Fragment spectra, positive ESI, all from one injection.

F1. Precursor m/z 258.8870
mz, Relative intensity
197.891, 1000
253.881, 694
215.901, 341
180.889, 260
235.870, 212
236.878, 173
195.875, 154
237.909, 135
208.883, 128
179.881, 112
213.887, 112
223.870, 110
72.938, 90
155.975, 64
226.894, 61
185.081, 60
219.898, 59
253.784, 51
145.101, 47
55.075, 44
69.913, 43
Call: Likely inorganic or metal-containing ion. Estimated probability 0.80. Observed at 9.2 min.

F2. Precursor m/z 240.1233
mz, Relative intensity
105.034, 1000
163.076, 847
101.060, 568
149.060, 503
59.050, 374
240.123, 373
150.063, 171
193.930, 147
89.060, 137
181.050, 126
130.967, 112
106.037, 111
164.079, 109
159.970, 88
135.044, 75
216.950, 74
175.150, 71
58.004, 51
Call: Ion formula probably C12H18NO4+. This ion alone may not settle the call. Estimated probability 0.72. Observed at 9.6 min.
Peaks:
240.123 = precursor
181.050 = C9H9O4+ loss of C3H9N
163.076 = C10H11O2+ loss of C2H7NO2
149.060 = C9H9O2+ loss of C3H9NO2
135.044 = C8H7O2+ loss of C4H11NO2
105.034 = C7H5O+ loss of C5H13NO3
101.060 = C5H9O2+ loss of C7H9NO2
89.060 = C4H9O2+ loss of C8H9NO2
59.050 = C3H7O+ loss of C9H11NO3

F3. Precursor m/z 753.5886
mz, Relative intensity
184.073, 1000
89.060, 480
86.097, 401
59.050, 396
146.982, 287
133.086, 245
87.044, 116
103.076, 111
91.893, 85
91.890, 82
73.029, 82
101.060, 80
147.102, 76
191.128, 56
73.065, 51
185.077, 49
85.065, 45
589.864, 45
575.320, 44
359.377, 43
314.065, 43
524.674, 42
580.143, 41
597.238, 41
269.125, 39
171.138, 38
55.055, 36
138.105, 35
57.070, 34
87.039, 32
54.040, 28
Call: Ion formula probably C41H83N2NaO6P+. Estimated probability 0.58. Observed at 6.8 min.
Peaks:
147.102 = C7H15O3+
146.982 = C2H5NaO4P+
103.076 = C5H11O2+
101.060 = C5H9O2+
87.044 = C4H7O2+
86.097 = C5H12N+
85.065 = C5H9O+
73.065 = C4H9O+
73.029 = C3H5O2+
59.050 = C3H7O+

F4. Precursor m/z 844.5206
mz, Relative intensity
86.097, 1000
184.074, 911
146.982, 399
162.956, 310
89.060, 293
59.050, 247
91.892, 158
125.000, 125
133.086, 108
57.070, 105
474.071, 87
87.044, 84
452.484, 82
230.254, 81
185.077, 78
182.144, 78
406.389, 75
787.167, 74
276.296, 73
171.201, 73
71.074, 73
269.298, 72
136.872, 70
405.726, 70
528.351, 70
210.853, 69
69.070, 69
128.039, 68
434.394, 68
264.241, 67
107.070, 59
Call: Small ions: 133.086 C6H13O3+, 107.070 C4H11O3+, 89.060 C4H9O2+, 87.044 C4H7O2+, 86.097 C5H12N+, 69.070 C5H9+, 59.050 C3H7O+, 57.070 C4H9+. Observed at 6.7 min.

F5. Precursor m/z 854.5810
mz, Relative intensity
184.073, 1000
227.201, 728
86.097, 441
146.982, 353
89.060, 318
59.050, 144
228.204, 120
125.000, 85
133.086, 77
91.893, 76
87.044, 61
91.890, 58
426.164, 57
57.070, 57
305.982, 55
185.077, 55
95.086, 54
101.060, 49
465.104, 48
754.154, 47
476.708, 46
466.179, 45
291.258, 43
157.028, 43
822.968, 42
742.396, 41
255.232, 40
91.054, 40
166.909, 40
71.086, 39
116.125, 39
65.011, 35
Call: Small ions: 133.086 C6H13O3+, 95.086 C7H11+, 89.060 C4H9O2+, 87.044 C4H7O2+, 86.097 C5H12N+, 59.050 C3H7O+, 57.070 C4H9+. Observed at 7.1 min.

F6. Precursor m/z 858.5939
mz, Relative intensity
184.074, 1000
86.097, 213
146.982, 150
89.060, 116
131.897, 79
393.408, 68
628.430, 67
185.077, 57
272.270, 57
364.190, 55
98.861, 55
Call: Tentatively the lipid PC 42:9 (C50H82NO8P, [M+H]+). What was isolated is the M+2 isotope of that ion. Estimated probability 0.55. Observed at 7.3 min.

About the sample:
Organism or sample type: Mus musculus
Instrument: Q Exactive
Sample metadata: material: serum; method: C18 positive mode DDA Q Exactive
Project: Maternal Infant Mouse Antibiotics
Tags: antibiotics, milk
